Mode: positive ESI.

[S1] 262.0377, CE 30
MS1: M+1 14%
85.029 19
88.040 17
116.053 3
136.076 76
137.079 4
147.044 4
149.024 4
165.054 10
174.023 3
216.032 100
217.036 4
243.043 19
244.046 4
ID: Likely tyrosine O-sulfate, NC(Cc1ccc(OS(=O)(=O)O)cc1)C(=O)O (C9H11NO6S, [M+H]+). Class: Carboxylic acids and derivatives. Elutes at 4.3 min.
Peak assignments: 85.029 C4H5O2+ | 88.040 C3H6NO2+ | 136.076 C8H10NO+ tyrosine immonium | 149.024 C8H5O3+ | 165.054 C9H9O3+ | 216.032 C8H10NO4S+
Structure candidates for C9H11NO6S [M+H]+, most likely first: 72% tyrosine O-sulfate, NC(Cc1ccc(OS(=O)(=O)O)cc1)C(=O)O | 4% N-sulfotyrosine, O=C(O)C(Cc1ccc(O)cc1)NS(=O)(=O)O | 24% none of these

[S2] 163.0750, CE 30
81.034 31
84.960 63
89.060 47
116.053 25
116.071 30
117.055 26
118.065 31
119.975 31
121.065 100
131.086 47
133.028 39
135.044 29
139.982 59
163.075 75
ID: Precursor loses C2H2O to 121.065. Fragments with one fitting formula: 131.086 C10H11+, 121.065 C8H9O+, 118.065 C8H8N+, 89.060 C4H9O2+. Formula: undetermined. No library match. The spectrum may be mixed. Elutes at 4.4 min.

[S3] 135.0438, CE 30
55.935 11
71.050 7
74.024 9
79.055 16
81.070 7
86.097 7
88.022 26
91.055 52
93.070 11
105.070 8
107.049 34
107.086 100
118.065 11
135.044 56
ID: The ion is C8H7O2+. The spectrum may be mixed. Elutes at 4.4 min.

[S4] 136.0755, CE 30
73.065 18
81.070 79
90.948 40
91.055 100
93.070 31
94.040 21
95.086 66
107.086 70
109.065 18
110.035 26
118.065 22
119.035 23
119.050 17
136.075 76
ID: The ion is C8H10NO+. The spectrum may be mixed. Elutes at 4.5 min.

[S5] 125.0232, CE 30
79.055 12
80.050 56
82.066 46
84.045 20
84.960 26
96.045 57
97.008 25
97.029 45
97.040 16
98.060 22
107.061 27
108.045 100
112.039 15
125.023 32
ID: Tentative composition C6H5O3+. Possibly formed in the source. The spectrum may be mixed. Elutes at 4.6 min.

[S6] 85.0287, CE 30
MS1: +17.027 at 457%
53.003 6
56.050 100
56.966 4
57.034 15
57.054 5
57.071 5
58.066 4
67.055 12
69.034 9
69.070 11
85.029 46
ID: Tentative composition C4H5O2+. Elutes at 4.6 min.

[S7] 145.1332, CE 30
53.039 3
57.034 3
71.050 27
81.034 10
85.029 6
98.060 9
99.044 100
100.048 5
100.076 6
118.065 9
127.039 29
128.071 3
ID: The ion is C7H17N2O+. This ion alone may not settle the call. Some main peaks are unassigned, so the spectrum may be mixed. The spectrum may be mixed. Elutes at 4.6 min.

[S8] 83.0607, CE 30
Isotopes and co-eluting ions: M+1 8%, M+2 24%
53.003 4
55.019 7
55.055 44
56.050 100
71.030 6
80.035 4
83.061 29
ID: Tentative composition C4H7N2+. Elutes at 4.7 min.
Peak assignments: 56.050 C3H6N+ | 83.061 precursor
Structure candidates for C4H6N2 [M+H]+, most likely first: 10% Fomepizole, Cc1cn[nH]c1 | 7% 4-methylimidazole, Cc1cnc[nH]1 | 5% 1-Methylimidazole, Cn1ccnc1 | 4% 2-Methylimidazole, Cc1ncc[nH]1 | 74% none of these

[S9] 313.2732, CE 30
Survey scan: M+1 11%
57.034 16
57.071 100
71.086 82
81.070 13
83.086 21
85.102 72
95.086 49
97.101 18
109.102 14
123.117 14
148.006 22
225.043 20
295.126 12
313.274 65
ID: Likely the lipid MG 16:0 (C19H38O4, [M+H-H2O]+). Elutes at 4.8 min.
Peak assignments: 57.034 C3H5O+ | 57.071 C4H9+ | 71.086 C5H11+ | 81.070 C6H9+ | 83.086 C6H11+ | 85.102 C6H13+ | 95.086 C7H11+ | 97.101 C7H13+ | 109.102 C8H13+ | 123.117 C9H15+ | 313.274 precursor

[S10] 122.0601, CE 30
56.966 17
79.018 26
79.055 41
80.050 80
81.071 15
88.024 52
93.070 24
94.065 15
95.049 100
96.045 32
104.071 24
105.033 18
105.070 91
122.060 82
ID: Tentative composition C7H8NO+. The spectrum may be mixed. Elutes at 4.9 min.
Peak assignments: 79.018 C5H3O+ | 79.055 C6H7+ | 80.050 C5H6N+ | 94.065 C6H8N+ | 95.049 C6H7O+ | 96.045 C5H6NO+ | 105.033 C7H5O+ | 122.060 precursor

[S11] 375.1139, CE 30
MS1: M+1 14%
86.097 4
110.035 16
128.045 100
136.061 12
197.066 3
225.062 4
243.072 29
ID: Likely Nc1c(C(=O)NC(CC(=O)O)C(=O)O)ncn1C1OC(CO)C(O)C1O (C13H18N4O9, [M+H]+). Elutes at 5.2 min.
Peak assignments: 86.097 C5H12N+ | 110.035 C4H4N3O+ | 128.045 C4H6N3O2+ | 136.061 C4H10NO4+ | 243.072 C8H11N4O5+
Structure candidates for C13H18N4O9 [M+H]+, most likely first: 73% Nc1c(C(=O)NC(CC(=O)O)C(=O)O)ncn1C1OC(CO)C(O)C1O | 27% none of these

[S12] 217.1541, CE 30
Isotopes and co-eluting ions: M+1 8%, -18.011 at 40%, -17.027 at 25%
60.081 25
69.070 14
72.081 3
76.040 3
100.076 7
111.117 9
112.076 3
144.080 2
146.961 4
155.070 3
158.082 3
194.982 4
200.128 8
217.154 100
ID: The ion is C10H21N2O3+. This scan alone may not settle the call. Elutes at 5.2 min.
Peak assignments: 60.081 C3H10N+ | 69.070 C5H9+ | 72.081 C4H10N+ | 76.040 C2H6NO2+ | 100.076 C5H10NO+ | 111.117 C8H15+ | 112.076 C6H10NO+ | 158.082 C7H12NO3+ | 200.128 C10H18NO3+ | 217.154 precursor

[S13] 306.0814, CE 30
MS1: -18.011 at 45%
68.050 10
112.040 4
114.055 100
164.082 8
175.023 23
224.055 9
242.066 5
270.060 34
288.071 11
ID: Tentative composition C11H16NO9+. Class: Carboxylic acids and derivatives. Elutes at 5.3 min.
Peak assignments: 68.050 C4H6N+ | 112.040 C5H6NO2+ | 114.055 C5H8NO2+ | 224.055 C10H10NO5+ | 242.066 C10H12NO6+ | 270.060 C11H12NO7+ | 288.071 C11H14NO8+

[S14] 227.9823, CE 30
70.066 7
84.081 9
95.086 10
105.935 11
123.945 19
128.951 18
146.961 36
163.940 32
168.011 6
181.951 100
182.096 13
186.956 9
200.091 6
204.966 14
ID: Reads as inorganic or metal-containing ion. The spectrum may be mixed. Elutes at 5.3 min.

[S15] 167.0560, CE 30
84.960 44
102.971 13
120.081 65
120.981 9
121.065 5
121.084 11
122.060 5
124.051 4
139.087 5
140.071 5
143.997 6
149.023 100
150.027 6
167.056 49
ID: Likely formula C6H6N4O2 ([M+H]+, ion C6H7N4O2+). The spectrum may be mixed. Elutes at 5.4 min.

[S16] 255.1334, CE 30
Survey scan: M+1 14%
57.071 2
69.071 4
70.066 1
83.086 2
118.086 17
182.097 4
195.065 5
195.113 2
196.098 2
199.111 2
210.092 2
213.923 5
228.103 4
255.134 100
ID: Tentative composition C12H19N2O4+. Elutes at 5.4 min.
Peak assignments: 57.071 C4H9+ | 69.071 C5H9+ | 70.066 C4H8N+ | 83.086 C6H11+ | 118.086 C5H12NO2+ | 195.065 C10H11O4+ | 195.113 C10H15N2O2+ | 196.098 C10H14NO3+ | 255.134 precursor

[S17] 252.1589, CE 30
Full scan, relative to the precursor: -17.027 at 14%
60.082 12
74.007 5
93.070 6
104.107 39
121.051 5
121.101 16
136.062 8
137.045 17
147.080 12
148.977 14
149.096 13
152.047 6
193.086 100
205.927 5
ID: Likely formula C14H22NO3 ([M]+, ion C14H22NO3+). Elutes at 5.5 min.
Peak assignments: 60.082 C3H10N+ | 93.070 C7H9+ | 104.107 C5H14NO+ | 121.101 C9H13+ | 147.080 C10H11O+ | 149.096 C10H13O+ | 193.086 C11H13O3+

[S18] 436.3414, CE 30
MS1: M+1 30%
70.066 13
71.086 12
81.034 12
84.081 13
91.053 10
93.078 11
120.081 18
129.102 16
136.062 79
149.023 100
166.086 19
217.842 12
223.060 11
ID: Tentative composition C26H46NO4+. Class: Benzene and substituted derivatives. Elutes at 5.7 min.
Peak assignments: 71.086 C5H11+ | 81.034 C5H5O+ | 91.053 C7H7+ | 149.023 C8H5O3+ | 166.086 C9H12NO2+
Structure candidates for C26H42O4 [M+NH4]+, most likely first: 8% Dinonyl phthalate, CCCCCCCCCOC(=O)c1ccccc1C(=O)OCCCCCCCCC | 4% 2-(6-ethylhexadecan-7-yloxycarbonyl)benzoic acid, CCCCCCCCCC(OC(=O)c1ccccc1C(=O)O)C(CC)CCCCC | 3% 2-octadecoxycarbonylbenzoic acid, CCCCCCCCCCCCCCCCCCOC(=O)c1ccccc1C(=O)O | 3% Octyl decyl phthalate, CCCCCCCCCCOC(=O)c1ccccc1C(=O)OCCCCCCCC | 82% none of these

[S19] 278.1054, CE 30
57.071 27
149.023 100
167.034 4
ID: Ranked ion formulas (unconfirmed): C11H20NO5S+ (score 0.71, explains 73%). If right, neutral C11H19NO5S, [M+H]+. Under C11H20NO5S+: peaks explained: 167.034 C8H7O4+, 149.023 C8H5O3+, 57.071 C4H9+. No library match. Elutes at 5.8 min.

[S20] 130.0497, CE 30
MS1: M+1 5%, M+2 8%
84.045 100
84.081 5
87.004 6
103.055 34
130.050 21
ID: [M+H]+ of C5H7NO3; best candidate, uncertain: Pyroglutamic acid, O=C1CCC(C(=O)O)N1. Class: Carboxylic acids and derivatives. Elutes at 5.8 min.
Peak assignments: 84.045 C4H6NO+ | 130.050 precursor
Structure candidates, most likely first: 68% Pyroglutamic acid, O=C1CCC(C(=O)O)N1 as [M+H]+ | 9% glutamic acid, NC(CCC(=O)O)C(=O)O as [M+H-H2O]+ | 23% none of these

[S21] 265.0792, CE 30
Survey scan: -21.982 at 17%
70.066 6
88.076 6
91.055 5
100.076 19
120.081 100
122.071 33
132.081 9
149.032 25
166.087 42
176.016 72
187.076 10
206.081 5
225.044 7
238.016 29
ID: [M+Na]+ of C10H14N2O5; best candidate, uncertain: Thymidine, Cc1cn(C2CC(O)C(CO)O2)c(=O)[nH]c1=O. Elutes at 5.8 min.
Peak assignments: 70.066 C4H8N+ | 88.076 C4H10NO+ | 91.055 C7H7+ | 100.076 C5H10NO+ | 120.081 C8H10N+ | 132.081 C9H10N+ | 149.032 C5H6N2NaO2+ | 166.087 C9H12NO2+
Structure candidates for C10H14N2O5 [M+Na]+, most likely first: 67% Thymidine, Cc1cn(C2CC(O)C(CO)O2)c(=O)[nH]c1=O | 33% none of these

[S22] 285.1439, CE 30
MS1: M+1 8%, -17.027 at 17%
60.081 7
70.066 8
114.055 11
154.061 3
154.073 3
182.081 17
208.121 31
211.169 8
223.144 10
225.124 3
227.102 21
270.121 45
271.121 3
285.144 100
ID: Tentative composition C13H21N2O5+. This ion alone may not settle the call. Elutes at 5.9 min.
Peak assignments: 60.081 C3H10N+ | 70.066 C4H8N+ | 114.055 C5H8NO2+ | 182.081 C9H12NO3+ | 208.121 C11H16N2O2+• | 223.144 C12H19N2O2+ | 225.124 C11H17N2O3+ | 270.121 C12H18N2O5+• | 285.144 precursor

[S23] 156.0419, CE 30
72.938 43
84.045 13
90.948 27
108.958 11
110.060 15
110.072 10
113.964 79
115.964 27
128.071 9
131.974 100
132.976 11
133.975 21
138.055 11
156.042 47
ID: Fragments with one fitting formula: 84.045 C4H6NO+. Formula: undetermined. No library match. The spectrum may be mixed. Elutes at 5.9 min.

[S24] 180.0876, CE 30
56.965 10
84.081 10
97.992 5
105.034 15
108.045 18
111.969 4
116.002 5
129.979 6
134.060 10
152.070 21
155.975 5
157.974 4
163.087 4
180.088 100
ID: Tentative composition C7H10N5O+. The call may need more than this one scan. The spectrum may be mixed. Elutes at 6.0 min.

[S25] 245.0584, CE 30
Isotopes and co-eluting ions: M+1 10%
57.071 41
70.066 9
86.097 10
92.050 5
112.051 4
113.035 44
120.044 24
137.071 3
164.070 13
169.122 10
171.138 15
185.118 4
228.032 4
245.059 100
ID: Fragments with one fitting formula: 137.071 C7H9N2O+, 113.035 C4H5N2O2+, 92.050 C6H6N+, 86.097 C5H12N+. Formula: undetermined. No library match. Elutes at 6.0 min.

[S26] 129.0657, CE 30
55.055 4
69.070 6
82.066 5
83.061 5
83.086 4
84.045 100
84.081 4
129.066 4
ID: Likely Glutamine, NC(=O)CCC(N)C(=O)O (C5H10N2O3, [M+H-H2O]+). The spectrum may be mixed. Elutes at 6.1 min.
Peak assignments: 83.061 C4H7N2+ | 84.045 C4H6NO+ | 129.066 precursor
Structure candidates for C5H10N2O3 [M+H-H2O]+, most likely first: 85% Glutamine, NC(=O)CCC(N)C(=O)O | 15% none of these

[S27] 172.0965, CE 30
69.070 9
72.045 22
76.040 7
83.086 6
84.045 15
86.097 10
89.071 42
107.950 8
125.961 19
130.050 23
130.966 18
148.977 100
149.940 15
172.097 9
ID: The ion is C8H14NO3+. This ion alone may not settle the call. Some main peaks are unassigned, so the spectrum may be mixed. The spectrum may be mixed. Elutes at 6.2 min.

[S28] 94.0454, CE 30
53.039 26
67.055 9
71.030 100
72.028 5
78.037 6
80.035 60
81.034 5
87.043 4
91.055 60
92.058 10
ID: Formula: undetermined. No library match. Elutes at 6.2 min.

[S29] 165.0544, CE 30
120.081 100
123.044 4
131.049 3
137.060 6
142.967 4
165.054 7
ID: Fragments with one fitting formula: 137.060 C8H9O2+. Formula: undetermined. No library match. The spectrum may be mixed. Elutes at 6.2 min.

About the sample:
Source: Mus musculus
Instrument: Thermo Q Exactive Orbitrap
Run details: method: positive mode; time: day 21 after surgery; treatment: unilateral ischemia-reperfusion (UIR); strain: C57BL/6; material: kidney; surgery: UIR
Data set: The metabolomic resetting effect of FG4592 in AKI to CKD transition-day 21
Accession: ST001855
